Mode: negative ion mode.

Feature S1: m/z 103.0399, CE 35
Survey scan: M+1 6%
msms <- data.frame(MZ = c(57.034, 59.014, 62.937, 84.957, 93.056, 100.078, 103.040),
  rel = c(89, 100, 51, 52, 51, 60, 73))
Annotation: Tentative composition C4H7O3-. It comes off at 206 s.

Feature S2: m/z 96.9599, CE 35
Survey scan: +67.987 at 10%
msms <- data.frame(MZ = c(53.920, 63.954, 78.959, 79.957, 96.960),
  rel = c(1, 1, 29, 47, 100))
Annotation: Likely inorganic or metal-containing ion. It comes off at 204 s.

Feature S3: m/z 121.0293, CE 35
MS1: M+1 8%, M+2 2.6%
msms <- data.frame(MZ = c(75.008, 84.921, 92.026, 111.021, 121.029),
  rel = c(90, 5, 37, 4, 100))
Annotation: Tentative composition C7H5O2-. It comes off at 204 s.

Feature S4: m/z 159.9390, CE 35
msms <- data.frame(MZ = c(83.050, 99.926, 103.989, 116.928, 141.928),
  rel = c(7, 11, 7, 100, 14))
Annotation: Likely inorganic or metal-containing ion. It comes off at 205 s.

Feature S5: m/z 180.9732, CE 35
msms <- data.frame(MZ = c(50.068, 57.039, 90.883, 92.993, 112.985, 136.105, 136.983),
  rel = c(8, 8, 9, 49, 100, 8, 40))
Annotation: Likely inorganic or metal-containing ion. The spectrum may be mixed. It comes off at 203 s.

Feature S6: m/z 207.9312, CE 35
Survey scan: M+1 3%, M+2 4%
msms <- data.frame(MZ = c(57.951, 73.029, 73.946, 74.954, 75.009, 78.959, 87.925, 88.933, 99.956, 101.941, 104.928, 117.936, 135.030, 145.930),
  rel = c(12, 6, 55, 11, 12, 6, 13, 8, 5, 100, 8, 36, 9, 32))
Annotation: Likely inorganic or metal-containing ion. It comes off at 206 s.

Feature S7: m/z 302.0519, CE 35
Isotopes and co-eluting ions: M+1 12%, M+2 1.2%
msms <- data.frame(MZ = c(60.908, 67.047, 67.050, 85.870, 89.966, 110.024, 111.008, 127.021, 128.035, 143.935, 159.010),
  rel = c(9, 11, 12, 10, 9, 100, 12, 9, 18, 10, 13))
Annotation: Ion C11H12NO9-, likely [M-H-H2O]- of C11H15NO10; structure open. Class: Carboxylic acids and derivatives. This ion alone may not settle the call. It comes off at 206 s.
Assigned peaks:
- 128.035 = C5H6NO3-
- 111.008 = C5H3O3-
- 110.024 = C5H4NO2-

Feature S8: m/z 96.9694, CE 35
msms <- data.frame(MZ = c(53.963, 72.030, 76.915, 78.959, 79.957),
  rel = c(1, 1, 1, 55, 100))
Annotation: Likely inorganic or metal-containing ion. The spectrum may be mixed. It comes off at 208 s.

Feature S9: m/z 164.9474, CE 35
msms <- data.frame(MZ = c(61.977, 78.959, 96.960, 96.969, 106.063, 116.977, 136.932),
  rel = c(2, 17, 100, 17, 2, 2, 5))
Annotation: Likely inorganic or metal-containing ion. The spectrum may be mixed. It comes off at 205 s.

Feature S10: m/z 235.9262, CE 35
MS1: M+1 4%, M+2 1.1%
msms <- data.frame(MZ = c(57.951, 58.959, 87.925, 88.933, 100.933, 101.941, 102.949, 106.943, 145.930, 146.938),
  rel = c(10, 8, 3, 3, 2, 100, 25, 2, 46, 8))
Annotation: Likely inorganic or metal-containing ion. It comes off at 205 s.

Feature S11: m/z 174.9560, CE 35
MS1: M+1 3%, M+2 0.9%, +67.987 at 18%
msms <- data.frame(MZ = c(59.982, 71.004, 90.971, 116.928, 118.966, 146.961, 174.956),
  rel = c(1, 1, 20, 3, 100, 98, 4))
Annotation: Probably not a sample metabolite as such: calcium adduct ion, CaC3H3O6-. It comes off at 204 s.

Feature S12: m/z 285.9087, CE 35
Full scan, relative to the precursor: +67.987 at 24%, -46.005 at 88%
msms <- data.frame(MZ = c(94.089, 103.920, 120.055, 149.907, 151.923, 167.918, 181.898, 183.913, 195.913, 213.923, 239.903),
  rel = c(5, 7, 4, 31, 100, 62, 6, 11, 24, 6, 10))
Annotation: Likely inorganic or metal-containing ion. It comes off at 206 s.

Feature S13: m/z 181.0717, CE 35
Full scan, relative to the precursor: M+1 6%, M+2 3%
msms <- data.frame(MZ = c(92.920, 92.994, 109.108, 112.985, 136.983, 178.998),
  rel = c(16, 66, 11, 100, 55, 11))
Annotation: Tentative composition C6H13O6-. Much of the strong signal is not assigned to this ion. It comes off at 204 s.

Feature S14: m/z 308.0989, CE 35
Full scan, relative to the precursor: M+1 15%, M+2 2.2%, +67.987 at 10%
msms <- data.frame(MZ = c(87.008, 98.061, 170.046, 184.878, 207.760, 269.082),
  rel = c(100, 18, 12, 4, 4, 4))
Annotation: Tentatively N-acetylneuraminate, CC(=O)NC1C(O)CC(O)(C(=O)O)OC1C(O)C(O)CO (C11H19NO9, [M-H]-). Class: Organooxygen compounds. It comes off at 208 s.
Ranked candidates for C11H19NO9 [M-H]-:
- N-acetylneuraminate, CC(=O)NC1C(O)CC(O)(C(=O)O)OC1C(O)C(O)CO (0.53)
- Aceneuramic acid, CC(=O)NC(C(O)CC(=O)C(=O)O)C(O)C(O)C(O)CO (0.08)
- none of these (0.39)
Assigned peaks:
- 170.046 = C7H8NO4-
- 98.061 = C5H8NO-
- 87.008 = C3H3O3-

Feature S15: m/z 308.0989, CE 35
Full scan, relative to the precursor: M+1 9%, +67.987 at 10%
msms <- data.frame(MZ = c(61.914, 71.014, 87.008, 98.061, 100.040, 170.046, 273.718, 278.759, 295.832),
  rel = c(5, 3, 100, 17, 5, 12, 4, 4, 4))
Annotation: Tentatively N-acetylneuraminate, CC(=O)NC1C(O)CC(O)(C(=O)O)OC1C(O)C(O)CO (C11H19NO9, [M-H]-). Class: Organooxygen compounds. It comes off at 203 s.
Ranked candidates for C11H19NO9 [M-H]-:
- N-acetylneuraminate, CC(=O)NC1C(O)CC(O)(C(=O)O)OC1C(O)C(O)CO (0.52)
- Aceneuramic acid, CC(=O)NC(C(O)CC(=O)C(=O)O)C(O)C(O)C(O)CO (0.08)
- none of these (0.40)
Assigned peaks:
- 170.046 = C7H8NO4-
- 100.040 = C4H6NO2-
- 98.061 = C5H8NO-
- 87.008 = C3H3O3-

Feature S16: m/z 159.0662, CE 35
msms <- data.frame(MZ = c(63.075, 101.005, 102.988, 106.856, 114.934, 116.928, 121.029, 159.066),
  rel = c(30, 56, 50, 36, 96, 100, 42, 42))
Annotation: Tentative composition C7H11O4-. This scan alone may not settle the call. Much of the strong signal is not assigned to this ion. The spectrum may be mixed. It comes off at 204 s.

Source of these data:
Species: Homo sapiens
Acquired on: Thermo Fusion Tribrid Orbitrap
Clinical group: non-IBD control
Treatment: none (non-IBD control)
Material: colon biopsy
Sample: sample source: Biopsy; factor: Control; chromatography: Reversed phase; ACQUITY UPLC CSH C18 (100 x 1 mm, 1.7 um)
Project: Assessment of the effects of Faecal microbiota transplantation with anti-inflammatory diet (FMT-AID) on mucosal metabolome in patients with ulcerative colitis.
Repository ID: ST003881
